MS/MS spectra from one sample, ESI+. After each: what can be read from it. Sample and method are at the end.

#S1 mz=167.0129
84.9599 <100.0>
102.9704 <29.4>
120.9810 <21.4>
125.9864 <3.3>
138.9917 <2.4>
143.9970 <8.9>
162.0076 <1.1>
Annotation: Reads as inorganic or metal-containing ion. Confidence 0.80. It comes off at 537 s.

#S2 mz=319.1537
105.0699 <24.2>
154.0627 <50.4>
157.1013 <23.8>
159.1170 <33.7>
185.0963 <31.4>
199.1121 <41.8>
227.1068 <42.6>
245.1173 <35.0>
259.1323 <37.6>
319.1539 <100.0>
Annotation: Fragments with one fitting formula: 159.1170 C12H15+, 105.0699 C8H9+. It comes off at 540 s.

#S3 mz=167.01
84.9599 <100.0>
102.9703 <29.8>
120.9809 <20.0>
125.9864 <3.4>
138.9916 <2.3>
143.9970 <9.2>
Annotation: Likely calcium adduct ion: CaC3H8N2O2Na+. Confidence 0.86. It comes off at 542 s.

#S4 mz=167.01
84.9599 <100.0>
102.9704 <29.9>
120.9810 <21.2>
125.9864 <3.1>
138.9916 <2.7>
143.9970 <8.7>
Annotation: Likely calcium adduct ion: CaC3H8N2O2Na+. Confidence 0.86. It comes off at 553 s.

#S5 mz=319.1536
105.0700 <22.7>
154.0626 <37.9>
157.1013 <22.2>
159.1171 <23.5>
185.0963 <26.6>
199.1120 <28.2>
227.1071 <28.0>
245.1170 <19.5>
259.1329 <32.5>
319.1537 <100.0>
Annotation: Fragments with one fitting formula: 159.1171 C12H15+, 105.0700 C8H9+. It comes off at 555 s.

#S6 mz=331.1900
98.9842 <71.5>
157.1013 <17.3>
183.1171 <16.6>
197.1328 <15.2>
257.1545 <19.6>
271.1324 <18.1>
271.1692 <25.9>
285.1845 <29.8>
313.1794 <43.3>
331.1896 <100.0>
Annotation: Not annotated. It comes off at 557 s.

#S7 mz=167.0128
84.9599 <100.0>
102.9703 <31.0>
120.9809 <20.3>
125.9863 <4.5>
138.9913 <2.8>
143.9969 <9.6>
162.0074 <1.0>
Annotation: Reads as inorganic or metal-containing ion. Confidence 0.80. It comes off at 558 s.

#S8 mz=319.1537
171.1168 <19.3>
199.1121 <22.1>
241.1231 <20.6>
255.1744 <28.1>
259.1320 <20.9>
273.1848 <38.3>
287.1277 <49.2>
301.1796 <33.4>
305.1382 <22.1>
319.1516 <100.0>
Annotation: Fragments with one fitting formula: 171.1168 C13H15+. It comes off at 564 s.

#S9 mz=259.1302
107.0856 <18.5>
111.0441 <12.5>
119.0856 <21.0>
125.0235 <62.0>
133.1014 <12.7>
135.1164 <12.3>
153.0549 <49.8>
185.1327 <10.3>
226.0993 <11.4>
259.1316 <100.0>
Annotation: Fragments with one fitting formula: 153.0549 C8H9O3+, 135.1164 C10H15+, 133.1014 C10H13+, 125.0235 C6H5O3+, 119.0856 C9H11+, 111.0441 C6H7O2+, 107.0856 C8H11+. It comes off at 568 s.

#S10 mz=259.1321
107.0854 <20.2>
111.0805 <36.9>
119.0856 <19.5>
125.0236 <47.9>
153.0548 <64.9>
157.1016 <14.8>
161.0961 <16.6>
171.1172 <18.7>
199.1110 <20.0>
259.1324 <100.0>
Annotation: Fragments with one fitting formula: 171.1172 C13H15+, 153.0548 C8H9O3+, 125.0236 C6H5O3+, 119.0856 C9H11+, 111.0805 C7H11O+, 107.0854 C8H11+. It comes off at 569 s.

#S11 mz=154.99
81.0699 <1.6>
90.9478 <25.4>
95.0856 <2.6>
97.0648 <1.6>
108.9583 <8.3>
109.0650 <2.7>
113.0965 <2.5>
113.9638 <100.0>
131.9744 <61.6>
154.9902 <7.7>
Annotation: Likely iron adduct ion: FeC4H7N2O+. Confidence 0.92. It comes off at 570 s.

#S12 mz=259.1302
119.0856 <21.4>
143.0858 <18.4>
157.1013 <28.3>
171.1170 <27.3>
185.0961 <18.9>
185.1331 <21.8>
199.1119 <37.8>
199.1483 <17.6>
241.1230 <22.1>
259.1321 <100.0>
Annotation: Fragments with one fitting formula: 119.0856 C9H11+. It comes off at 571 s.

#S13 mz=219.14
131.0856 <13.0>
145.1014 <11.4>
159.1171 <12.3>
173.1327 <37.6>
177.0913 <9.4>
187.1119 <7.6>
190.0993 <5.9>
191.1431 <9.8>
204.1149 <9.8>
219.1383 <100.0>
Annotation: Fragments with one fitting formula: 173.1327 C13H17+, 159.1171 C12H15+. It comes off at 573 s.

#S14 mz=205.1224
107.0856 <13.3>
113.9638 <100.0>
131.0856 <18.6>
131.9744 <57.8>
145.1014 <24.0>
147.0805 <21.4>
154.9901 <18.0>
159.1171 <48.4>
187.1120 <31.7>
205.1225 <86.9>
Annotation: Fragments with one fitting formula: 159.1171 C12H15+, 131.0856 C10H11+, 107.0856 C8H11+. It comes off at 575 s.

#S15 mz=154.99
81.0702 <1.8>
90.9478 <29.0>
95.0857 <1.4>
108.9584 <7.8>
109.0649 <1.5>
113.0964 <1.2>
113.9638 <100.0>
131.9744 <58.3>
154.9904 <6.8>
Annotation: Reads as inorganic or metal-containing ion. Confidence 0.80. It comes off at 576 s.

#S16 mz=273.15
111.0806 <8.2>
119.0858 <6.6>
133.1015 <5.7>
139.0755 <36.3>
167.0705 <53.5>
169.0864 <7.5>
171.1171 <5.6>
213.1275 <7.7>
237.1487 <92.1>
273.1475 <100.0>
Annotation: Fragments with one fitting formula: 171.1171 C13H15+, 169.0864 C9H13O3+, 133.1015 C10H13+, 119.0858 C9H11+, 111.0806 C7H11O+. It comes off at 580 s.

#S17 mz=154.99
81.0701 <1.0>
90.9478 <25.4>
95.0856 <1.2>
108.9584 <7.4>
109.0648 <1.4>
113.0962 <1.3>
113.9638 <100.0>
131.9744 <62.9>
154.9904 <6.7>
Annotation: Reads as inorganic or metal-containing ion. Confidence 0.80. It comes off at 583 s.

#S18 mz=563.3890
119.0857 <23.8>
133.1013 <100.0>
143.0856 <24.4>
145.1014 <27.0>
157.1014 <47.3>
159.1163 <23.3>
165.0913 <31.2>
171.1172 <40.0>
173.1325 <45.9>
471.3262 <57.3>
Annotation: Fragments with one fitting formula: 173.1325 C13H17+, 171.1172 C13H15+, 165.0913 C10H13O2+, 143.0856 C11H11+, 133.1013 C10H13+, 119.0857 C9H11+. It comes off at 585 s.

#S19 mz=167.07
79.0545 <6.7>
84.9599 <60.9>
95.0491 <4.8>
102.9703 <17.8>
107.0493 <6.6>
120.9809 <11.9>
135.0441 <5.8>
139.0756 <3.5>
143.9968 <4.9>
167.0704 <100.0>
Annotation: Fragments with one fitting formula: 139.0756 C8H11O2+, 107.0493 C7H7O+, 95.0491 C6H7O+, 79.0545 C6H7+. It comes off at 586 s.

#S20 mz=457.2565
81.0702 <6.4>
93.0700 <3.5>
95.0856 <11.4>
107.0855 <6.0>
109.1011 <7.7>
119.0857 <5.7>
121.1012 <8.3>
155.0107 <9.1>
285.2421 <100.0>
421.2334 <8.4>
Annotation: Fragments with one fitting formula: 121.1012 C9H13+, 119.0857 C9H11+, 109.1011 C8H13+, 107.0855 C8H11+, 95.0856 C7H11+, 81.0702 C6H9+. It comes off at 593 s.

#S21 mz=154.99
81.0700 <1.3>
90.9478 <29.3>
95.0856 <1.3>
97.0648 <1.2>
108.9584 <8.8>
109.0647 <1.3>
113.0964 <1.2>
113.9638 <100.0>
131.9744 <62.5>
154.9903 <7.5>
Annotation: Likely iron adduct ion: FeC4H7N2O+. Confidence 0.92. It comes off at 594 s.

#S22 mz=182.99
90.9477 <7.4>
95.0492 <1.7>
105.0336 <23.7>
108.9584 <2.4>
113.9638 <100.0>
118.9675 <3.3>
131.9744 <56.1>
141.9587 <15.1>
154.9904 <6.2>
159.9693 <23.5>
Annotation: Reads as inorganic or metal-containing ion. Confidence 0.80. It comes off at 594 s.

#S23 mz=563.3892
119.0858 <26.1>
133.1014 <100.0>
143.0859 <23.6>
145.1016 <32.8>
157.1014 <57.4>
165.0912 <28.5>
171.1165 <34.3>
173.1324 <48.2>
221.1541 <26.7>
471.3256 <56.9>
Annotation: Fragments with one fitting formula: 173.1324 C13H17+, 171.1165 C13H15+, 143.0859 C11H11+, 133.1014 C10H13+, 119.0858 C9H11+. It comes off at 598 s.

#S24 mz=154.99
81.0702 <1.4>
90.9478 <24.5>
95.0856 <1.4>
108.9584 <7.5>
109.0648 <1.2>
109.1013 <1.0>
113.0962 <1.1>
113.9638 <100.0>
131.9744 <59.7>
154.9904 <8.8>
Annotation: Likely iron adduct ion: FeC4H7N2O+. Confidence 0.92. It comes off at 600 s.

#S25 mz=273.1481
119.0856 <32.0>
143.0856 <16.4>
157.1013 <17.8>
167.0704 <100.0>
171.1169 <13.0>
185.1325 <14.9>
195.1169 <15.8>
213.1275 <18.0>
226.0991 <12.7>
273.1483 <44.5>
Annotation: Fragments with one fitting formula: 171.1169 C13H15+, 143.0856 C11H11+, 119.0856 C9H11+. It comes off at 600 s.

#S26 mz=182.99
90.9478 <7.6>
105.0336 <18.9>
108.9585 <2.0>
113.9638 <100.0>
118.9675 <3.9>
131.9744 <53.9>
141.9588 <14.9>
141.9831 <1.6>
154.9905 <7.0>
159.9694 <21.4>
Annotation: Reads as inorganic or metal-containing ion. Confidence 0.80. It comes off at 602 s.

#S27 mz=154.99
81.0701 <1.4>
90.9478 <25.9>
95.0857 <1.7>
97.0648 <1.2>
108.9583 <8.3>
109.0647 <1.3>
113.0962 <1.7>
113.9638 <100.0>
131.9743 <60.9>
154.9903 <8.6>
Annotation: Likely iron adduct ion: FeC4H7N2O+. Confidence 0.92. It comes off at 605 s.

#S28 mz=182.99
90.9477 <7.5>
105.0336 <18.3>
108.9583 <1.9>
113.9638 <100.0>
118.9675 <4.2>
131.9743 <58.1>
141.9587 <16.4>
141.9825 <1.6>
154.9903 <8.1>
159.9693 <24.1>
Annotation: Reads as inorganic or metal-containing ion. Confidence 0.80. It comes off at 608 s.

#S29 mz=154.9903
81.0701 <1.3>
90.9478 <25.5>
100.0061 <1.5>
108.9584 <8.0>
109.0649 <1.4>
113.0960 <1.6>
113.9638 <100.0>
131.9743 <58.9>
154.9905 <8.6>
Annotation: Reads as inorganic or metal-containing ion. Confidence 0.80. It comes off at 611 s.

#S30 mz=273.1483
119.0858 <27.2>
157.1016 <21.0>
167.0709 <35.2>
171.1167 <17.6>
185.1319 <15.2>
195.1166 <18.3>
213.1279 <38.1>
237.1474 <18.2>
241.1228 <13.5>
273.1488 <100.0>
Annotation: Fragments with one fitting formula: 171.1167 C13H15+, 167.0709 C9H11O3+, 119.0858 C9H11+. It comes off at 612 s.

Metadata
Source given for the study: environmental samples
Mass spectrometer: Q Exactive
This injection: method: C18 reverse phase, positive ESI, Q Exactive; extract: PPL solid-phase extraction, methanol elution; material: seawater dissolved organic matter
Title: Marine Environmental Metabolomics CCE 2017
